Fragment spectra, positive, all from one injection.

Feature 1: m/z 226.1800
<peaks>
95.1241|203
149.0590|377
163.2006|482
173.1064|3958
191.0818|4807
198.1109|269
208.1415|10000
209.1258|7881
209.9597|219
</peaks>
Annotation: Ion formula C13H24NO2+; adduct and structure open. A better scan would help confirm this. Some main peaks are unassigned, so the spectrum may be mixed. Observed at 586 s.

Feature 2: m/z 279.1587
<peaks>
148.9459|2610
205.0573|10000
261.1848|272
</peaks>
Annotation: Best ion formula, uncertain: C16H23O4+. Some main peaks are unassigned, so the spectrum may be mixed. Observed at 587 s.

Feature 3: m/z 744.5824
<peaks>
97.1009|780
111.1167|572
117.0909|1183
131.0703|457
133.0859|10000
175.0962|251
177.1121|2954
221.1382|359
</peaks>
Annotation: [M+NH4]+ of C38H78O12; a weak lead is CCCCCCCCCCCCCCCCOCCOCCOCCOCCOCCOCCOCCOCCOCCOCCOCCO or something close to it. Likely class: Organooxygen compounds. Observed at 587 s.
Chance of each structure for C38H78O12 [M+NH4]+: 0.62 CCCCCCCCCCCCCCCCOCCOCCOCCOCCOCCOCCOCCOCCOCCOCCOCCO | 0.38 none of these
Peak formulas, by exact mass: 97.1009 C7H13+ | 111.1167 C8H15+ | 117.0909 C6H13O2+ | 131.0703 C6H11O3+ | 133.0859 C6H13O3+ | 177.1121 C8H17O4+

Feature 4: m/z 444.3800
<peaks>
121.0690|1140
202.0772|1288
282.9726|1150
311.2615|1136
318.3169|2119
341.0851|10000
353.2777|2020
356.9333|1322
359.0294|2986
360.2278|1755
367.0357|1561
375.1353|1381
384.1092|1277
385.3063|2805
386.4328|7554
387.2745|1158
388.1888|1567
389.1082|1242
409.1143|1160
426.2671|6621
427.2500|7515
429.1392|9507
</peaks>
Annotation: Likely siloxane background ion. A better scan would help confirm this. Observed at 590 s.

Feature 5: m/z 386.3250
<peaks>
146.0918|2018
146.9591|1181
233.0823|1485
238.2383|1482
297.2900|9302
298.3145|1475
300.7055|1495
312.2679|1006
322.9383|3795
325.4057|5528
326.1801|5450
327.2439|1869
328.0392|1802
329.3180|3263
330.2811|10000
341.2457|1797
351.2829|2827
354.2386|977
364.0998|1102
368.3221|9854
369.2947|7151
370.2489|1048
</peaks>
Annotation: Best ion formula, uncertain: C22H44NO4+. A better scan would help confirm this. Observed at 592 s.

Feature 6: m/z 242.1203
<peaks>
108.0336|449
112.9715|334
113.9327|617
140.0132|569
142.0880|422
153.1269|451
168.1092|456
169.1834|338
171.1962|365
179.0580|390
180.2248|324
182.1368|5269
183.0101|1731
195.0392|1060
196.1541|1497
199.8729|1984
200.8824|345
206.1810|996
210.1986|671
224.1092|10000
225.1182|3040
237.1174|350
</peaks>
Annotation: Best ion formula, uncertain: C12H20NO2S+. Observed at 597 s.

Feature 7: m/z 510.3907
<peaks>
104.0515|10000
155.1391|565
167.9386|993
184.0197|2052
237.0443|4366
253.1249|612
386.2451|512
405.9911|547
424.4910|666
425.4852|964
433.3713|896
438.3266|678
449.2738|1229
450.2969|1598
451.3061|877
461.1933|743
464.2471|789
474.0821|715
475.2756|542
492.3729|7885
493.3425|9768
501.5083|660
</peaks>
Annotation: Best ion formula, uncertain: C26H57NO6P+. Observed at 604 s.

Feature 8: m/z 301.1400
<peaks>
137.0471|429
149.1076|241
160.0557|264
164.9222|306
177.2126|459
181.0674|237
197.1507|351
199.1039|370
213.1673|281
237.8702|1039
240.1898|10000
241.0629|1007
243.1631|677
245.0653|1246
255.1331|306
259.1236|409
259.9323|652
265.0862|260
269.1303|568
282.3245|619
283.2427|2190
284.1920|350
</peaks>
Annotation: Best ion formula, uncertain: C16H22NaO4+. A better scan would help confirm this. Observed at 605 s.

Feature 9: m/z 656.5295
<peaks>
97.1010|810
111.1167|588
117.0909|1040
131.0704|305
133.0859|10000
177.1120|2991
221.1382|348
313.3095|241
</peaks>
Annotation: [M+NH4]+ of C34H70O10; a weak lead is CCCCCCCCCCCCCCCCOCCOCCOCCOCCOCCOCCOCCOCCOCCO or something close to it. Likely class: Organooxygen compounds. Observed at 608 s.
Chance of each structure for C34H70O10 [M+NH4]+: 0.63 CCCCCCCCCCCCCCCCOCCOCCOCCOCCOCCOCCOCCOCCOCCO | 0.37 none of these
Peak formulas, by exact mass: 97.1010 C7H13+ | 111.1167 C8H15+ | 117.0909 C6H13O2+

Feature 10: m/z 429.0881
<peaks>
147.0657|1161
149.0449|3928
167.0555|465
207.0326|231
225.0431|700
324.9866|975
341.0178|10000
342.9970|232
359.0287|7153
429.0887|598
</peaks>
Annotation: Likely siloxane background ion. Observed at 610 s.

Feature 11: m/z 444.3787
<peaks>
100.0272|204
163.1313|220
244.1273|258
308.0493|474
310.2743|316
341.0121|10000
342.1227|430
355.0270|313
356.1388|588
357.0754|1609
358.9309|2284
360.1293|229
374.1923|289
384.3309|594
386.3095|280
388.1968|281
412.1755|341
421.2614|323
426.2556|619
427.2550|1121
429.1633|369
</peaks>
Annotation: Likely siloxane background ion. A better scan would help confirm this. Observed at 612 s.

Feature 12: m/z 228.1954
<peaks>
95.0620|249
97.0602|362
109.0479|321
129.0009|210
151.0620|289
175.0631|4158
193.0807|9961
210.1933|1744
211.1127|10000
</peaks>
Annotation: Best ion formula, uncertain: C13H26NO2+. A better scan would help confirm this. Some main peaks are unassigned, so the spectrum may be mixed. Observed at 613 s.

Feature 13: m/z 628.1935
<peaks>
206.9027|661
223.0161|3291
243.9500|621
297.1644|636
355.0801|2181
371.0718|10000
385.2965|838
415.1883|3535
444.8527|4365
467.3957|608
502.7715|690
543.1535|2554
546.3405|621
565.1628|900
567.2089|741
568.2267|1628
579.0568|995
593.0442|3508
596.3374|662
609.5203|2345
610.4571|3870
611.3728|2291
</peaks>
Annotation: Likely siloxane background ion. A better scan would help confirm this. Observed at 614 s.

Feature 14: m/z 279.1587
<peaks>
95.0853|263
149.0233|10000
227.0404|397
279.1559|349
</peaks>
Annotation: [M+H]+ of C16H22O4; a weak lead is Dibutyl phthalate, CCCCOC(=O)c1ccccc1C(=O)OCCCC or something close to it. Likely class: Benzene and substituted derivatives. Observed at 618 s.
Chance of each structure for C16H22O4 [M+H]+: 0.52 Dibutyl phthalate, CCCCOC(=O)c1ccccc1C(=O)OCCCC | 0.07 Diisobutyl phthalate, CC(C)COC(=O)c1ccccc1C(=O)OCC(C)C | 0.05 MEHP, CCCCC(CC)COC(=O)c1ccccc1C(=O)O | 0.36 none of these
Peak formulas, by exact mass: 149.0233 C8H5O3+ (C8H18O lost) | 279.1559 C16H23O4+ precursor

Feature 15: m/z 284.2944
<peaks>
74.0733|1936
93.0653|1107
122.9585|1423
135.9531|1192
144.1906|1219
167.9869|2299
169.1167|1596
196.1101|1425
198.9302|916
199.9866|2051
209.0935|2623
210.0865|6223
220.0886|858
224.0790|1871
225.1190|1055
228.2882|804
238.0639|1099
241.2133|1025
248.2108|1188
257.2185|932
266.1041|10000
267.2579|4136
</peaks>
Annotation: Best ion formula, uncertain: C18H38NO+. Observed at 621 s.

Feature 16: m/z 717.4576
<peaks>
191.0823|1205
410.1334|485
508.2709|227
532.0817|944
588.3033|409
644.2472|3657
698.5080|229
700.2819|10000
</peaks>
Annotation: Best ion formula, uncertain: C42H61N4O6+. A better scan would help confirm this. Some main peaks are unassigned, so the spectrum may be mixed. Observed at 626 s.

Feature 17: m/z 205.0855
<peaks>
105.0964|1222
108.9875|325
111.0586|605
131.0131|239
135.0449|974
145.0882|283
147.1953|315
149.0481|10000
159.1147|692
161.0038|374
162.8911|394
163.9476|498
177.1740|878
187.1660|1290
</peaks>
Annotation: Best ion formula, uncertain: C12H13O3+. A better scan would help confirm this. Some main peaks are unassigned, so the spectrum may be mixed. Observed at 627 s.

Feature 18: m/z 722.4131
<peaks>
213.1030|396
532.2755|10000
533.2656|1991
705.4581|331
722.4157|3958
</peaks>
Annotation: Best ion formula, uncertain: C42H57N3NaO6+. A better scan would help confirm this. Observed at 629 s.

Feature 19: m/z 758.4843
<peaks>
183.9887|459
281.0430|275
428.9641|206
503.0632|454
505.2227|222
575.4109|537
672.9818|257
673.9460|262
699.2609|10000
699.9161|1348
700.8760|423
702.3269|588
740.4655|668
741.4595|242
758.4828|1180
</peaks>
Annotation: Best ion formula, uncertain: C44H64N5O6+. Another ion of the same compound would help confirm this. Some main peaks are unassigned, so the spectrum may be mixed. Observed at 630 s.

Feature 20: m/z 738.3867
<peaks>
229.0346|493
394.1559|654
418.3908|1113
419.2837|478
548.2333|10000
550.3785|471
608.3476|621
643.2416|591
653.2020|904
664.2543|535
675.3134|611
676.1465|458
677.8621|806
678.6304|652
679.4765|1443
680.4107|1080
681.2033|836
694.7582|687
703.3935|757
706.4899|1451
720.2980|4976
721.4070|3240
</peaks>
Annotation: Best ion formula, uncertain: C42H57KN3O6+. Another ion of the same compound would help confirm this. Observed at 631 s.

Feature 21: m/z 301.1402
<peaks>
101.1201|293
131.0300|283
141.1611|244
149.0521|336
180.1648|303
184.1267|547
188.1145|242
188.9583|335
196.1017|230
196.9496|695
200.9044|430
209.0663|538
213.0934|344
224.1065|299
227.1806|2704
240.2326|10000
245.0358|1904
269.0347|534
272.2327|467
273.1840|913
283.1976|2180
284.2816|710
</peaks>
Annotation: Best ion formula, uncertain: C16H22NaO4+. A better scan would help confirm this. Observed at 636 s.

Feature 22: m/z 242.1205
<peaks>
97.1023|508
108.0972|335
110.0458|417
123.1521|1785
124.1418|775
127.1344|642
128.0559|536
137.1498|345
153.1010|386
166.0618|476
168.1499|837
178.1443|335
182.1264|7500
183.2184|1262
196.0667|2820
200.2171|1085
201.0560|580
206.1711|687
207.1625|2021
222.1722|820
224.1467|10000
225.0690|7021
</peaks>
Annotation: Best ion formula, uncertain: C12H20NO2S+. A better scan would help confirm this. Some main peaks are unassigned, so the spectrum may be mixed. Observed at 644 s.

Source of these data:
Source: Homo sapiens
Instrument: LTQ Velos ETD
Clinical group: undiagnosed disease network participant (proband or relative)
Method: LC-MS/MS lipidomics positive mode
Material: blood plasma
Data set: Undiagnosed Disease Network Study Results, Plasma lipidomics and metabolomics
